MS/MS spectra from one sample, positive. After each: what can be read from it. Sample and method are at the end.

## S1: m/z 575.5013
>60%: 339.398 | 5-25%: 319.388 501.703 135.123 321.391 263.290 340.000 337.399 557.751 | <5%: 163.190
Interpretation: Ion formula probably C37H67O4+. Retention 70.9 min.

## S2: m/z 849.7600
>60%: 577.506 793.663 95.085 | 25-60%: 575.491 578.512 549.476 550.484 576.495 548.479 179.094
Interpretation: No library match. No formula scored well. By mass alone: 95.085 C7H11+. Retention 70.1 min.

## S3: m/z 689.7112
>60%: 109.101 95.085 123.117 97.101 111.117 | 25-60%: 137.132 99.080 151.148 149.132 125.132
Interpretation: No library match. Ranked ion formulas (unconfirmed): C47H93O2+, score 0.69. Top candidate: [M+H]+ of C47H92O2. By mass alone: 151.148 C11H19+, 149.132 C11H17+, 137.132 C10H17+, 123.117 C9H15+, 111.117 C8H15+, 109.101 C8H13+, 97.101 C7H13+, 95.085 C7H11+. Retention 70.1 min.

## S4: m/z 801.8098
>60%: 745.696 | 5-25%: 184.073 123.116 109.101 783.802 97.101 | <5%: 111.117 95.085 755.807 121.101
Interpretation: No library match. No formula scored well. By mass alone: 123.116 C9H15+, 109.101 C8H13+, 97.101 C7H13+. Retention 70.5 min.

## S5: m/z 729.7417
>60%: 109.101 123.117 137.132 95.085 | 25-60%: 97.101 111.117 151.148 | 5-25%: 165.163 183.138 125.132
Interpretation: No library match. Ranked ion formulas (unconfirmed): C50H97O2+, score 0.34. By mass alone: 165.163 C12H21+, 151.148 C11H19+, 137.132 C10H17+, 123.117 C9H15+, 111.117 C8H15+, 109.101 C8H13+, 97.101 C7H13+, 95.085 C7H11+. Retention 70.1 min.

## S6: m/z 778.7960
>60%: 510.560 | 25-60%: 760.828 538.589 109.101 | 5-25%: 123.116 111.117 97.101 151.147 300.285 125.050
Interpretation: Ion formula probably C51H104NO3+. Retention 70.1 min.

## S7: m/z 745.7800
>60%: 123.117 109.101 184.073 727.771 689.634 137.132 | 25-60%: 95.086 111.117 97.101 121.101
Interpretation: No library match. No formula scored well. Neutral losses: H2O to 727.771. By mass alone: 137.132 C10H17+, 123.117 C9H15+, 121.101 C9H13+, 111.117 C8H15+, 109.101 C8H13+, 97.101 C7H13+, 95.086 C7H11+. Retention 70.6 min.

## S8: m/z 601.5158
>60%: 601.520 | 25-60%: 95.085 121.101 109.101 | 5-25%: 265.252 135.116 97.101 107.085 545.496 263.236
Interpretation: Ion formula probably C39H69O4+. Retention 71.0 min.

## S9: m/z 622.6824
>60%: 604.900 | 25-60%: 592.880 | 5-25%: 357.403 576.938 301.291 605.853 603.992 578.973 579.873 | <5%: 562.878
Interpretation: Reads as inorganic or metal-containing ion. A better scan would help confirm this. Retention 70.2 min.

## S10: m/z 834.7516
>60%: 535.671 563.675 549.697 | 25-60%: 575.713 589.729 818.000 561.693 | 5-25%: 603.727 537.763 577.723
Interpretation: Ion formula probably C52H100NO6+. Retention 70.3 min.

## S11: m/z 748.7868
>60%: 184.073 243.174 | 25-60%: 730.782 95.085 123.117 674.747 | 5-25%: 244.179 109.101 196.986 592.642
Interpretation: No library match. No formula scored well. By mass alone: 123.117 C9H15+, 109.101 C8H13+, 95.085 C7H11+. Retention 70.7 min.

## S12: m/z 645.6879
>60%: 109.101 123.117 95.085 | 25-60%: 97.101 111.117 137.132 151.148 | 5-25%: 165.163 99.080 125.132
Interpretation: Ion formula probably C45H89O+. Retention 71.0 min.

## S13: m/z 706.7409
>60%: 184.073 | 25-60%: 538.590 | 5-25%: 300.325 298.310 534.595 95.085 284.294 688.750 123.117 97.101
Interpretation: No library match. No formula scored well. By mass alone: 123.117 C9H15+, 97.101 C7H13+, 95.085 C7H11+. Retention 70.4 min.

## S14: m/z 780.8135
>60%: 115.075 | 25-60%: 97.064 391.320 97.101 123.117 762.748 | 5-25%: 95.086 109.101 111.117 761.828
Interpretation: Ion formula probably C51H106NO3+. Retention 70.5 min.
Possible structures for C51H102O3 [M+NH4]+ (probability): 39-hydroxynonatriacontyl dodecanoate, CCCCCCCCCCCC(=O)OCCCCCCCCCCCCCCCCCCCCCCCCCCCCCCCCCCCCCCCO 0.12; tritriacontyl 12-hydroxyoctadecanoate, CCCCCCCCCCCCCCCCCCCCCCCCCCCCCCCCCOC(=O)CCCCCCCCCCC(O)CCCCCC 0.04; none of these 0.84

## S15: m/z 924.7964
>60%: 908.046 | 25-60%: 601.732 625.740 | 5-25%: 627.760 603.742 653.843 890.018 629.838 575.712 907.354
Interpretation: Ion formula probably C59H106NO6+. A better scan would help confirm this. Some main peaks are unassigned, so the spectrum may be mixed. Retention 70.7 min.

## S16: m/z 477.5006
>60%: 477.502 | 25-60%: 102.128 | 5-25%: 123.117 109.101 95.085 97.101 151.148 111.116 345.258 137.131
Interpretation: Ion formula probably C33H65O+. Retention 70.4 min.

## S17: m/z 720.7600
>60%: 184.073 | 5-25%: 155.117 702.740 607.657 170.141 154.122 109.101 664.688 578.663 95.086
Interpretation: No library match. No formula scored well. By mass alone: 109.101 C8H13+, 95.086 C7H11+. Retention 70.3 min.

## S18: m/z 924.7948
>60%: 184.073 | 25-60%: 95.085 628.535 | 5-25%: 121.101 602.520 109.101 123.117 135.116 93.070 627.529
Interpretation: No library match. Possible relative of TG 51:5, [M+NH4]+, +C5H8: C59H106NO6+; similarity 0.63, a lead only. No formula scored well. By mass alone: 135.116 C10H15+, 123.117 C9H15+, 121.101 C9H13+, 109.101 C8H13+, 95.085 C7H11+, 93.070 C7H9+. Retention 70.6 min.

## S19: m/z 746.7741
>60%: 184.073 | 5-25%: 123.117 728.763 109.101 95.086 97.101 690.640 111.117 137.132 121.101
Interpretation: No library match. No formula scored well. Neutral losses: H2O to 728.763. By mass alone: 137.132 C10H17+, 123.117 C9H15+, 121.101 C9H13+, 111.117 C8H15+, 109.101 C8H13+, 97.101 C7H13+, 95.086 C7H11+. Retention 70.5 min.

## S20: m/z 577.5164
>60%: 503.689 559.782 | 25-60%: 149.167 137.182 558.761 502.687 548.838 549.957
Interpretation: Ion formula probably C37H69O4+. A better scan would help confirm this. Retention 70.7 min.

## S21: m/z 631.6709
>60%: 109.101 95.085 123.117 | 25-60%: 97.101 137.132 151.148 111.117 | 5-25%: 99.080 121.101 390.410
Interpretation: Ion formula probably C44H87O+. Retention 70.4 min.

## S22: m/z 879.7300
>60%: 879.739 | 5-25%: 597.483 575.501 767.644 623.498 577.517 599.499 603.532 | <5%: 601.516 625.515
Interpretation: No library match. No formula scored well. Retention 70.9 min.

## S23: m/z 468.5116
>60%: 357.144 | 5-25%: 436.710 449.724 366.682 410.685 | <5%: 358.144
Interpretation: The ion is C31H66NO+. A better scan would help confirm this. Retention 70.2 min.

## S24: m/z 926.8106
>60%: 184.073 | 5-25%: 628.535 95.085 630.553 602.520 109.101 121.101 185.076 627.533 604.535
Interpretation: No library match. No formula scored well. By mass alone: 121.101 C9H13+, 109.101 C8H13+, 95.085 C7H11+. Retention 71.0 min.

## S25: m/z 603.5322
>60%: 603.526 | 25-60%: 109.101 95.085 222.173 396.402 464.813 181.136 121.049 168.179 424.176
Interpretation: Ion formula probably C39H71O4+. Retention 70.8 min.

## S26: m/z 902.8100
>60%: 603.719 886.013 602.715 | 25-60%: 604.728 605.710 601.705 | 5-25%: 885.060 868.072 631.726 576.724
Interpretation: Ion formula probably C57H108NO6+. Retention 70.9 min.

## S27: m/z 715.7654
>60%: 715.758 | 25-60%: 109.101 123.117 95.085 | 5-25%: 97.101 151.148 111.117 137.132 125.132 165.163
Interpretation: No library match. Ranked ion formulas (unconfirmed): C50H99O+, score 0.49. By mass alone: 151.148 C11H19+, 137.132 C10H17+, 125.132 C9H17+, 123.117 C9H15+, 111.117 C8H15+, 109.101 C8H13+, 97.101 C7H13+, 95.085 C7H11+. Retention 70.4 min.

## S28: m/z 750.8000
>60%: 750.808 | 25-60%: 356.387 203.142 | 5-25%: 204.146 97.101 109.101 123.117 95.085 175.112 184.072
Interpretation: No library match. Ranked ion formulas (unconfirmed): C50H104NO2+, score 0.33. By mass alone: 123.117 C9H15+, 109.101 C8H13+, 97.101 C7H13+, 95.085 C7H11+. Retention 70.6 min.

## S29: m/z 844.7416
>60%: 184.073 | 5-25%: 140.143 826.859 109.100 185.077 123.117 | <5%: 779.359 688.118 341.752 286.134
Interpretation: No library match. No formula scored well. By mass alone: 140.143 C9H18N+, 123.117 C9H15+, 109.100 C8H13+. Retention 70.8 min.

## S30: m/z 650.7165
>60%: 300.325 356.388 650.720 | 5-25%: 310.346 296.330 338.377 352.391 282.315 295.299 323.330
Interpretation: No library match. Ranked ion formulas (unconfirmed): C44H92NO+, score 0.71. Top candidate: [M+H]+ of C44H91NO. Retention 70.4 min.

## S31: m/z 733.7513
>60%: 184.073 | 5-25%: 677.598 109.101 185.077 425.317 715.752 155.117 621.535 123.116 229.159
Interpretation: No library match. No formula scored well. By mass alone: 123.116 C9H15+, 109.101 C8H13+. Retention 70.2 min.

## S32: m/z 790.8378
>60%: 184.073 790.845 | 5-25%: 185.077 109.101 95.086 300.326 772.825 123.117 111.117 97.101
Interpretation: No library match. No formula scored well. Neutral losses: H2O to 772.825. By mass alone: 123.117 C9H15+, 111.117 C8H15+, 109.101 C8H13+, 97.101 C7H13+, 95.086 C7H11+. Retention 70.0 min.

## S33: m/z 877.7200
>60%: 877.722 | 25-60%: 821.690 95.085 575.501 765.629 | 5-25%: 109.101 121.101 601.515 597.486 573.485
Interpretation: The ion is C55H98NaO6+. Retention 70.3 min.

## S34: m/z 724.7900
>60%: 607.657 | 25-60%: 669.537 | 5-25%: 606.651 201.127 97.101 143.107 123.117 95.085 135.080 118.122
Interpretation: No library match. No formula scored well. By mass alone: 123.117 C9H15+, 118.122 C6H16NO+, 97.101 C7H13+, 95.085 C7H11+. Retention 70.0 min.

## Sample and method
Sample origin: Homo sapiens
Acquired on: LTQ Orbitrap Velos
Time: 0 h
Method: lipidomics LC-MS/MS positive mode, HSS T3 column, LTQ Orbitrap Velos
Treatment: mock infection
Material: primary human airway epithelial cells
Dataset: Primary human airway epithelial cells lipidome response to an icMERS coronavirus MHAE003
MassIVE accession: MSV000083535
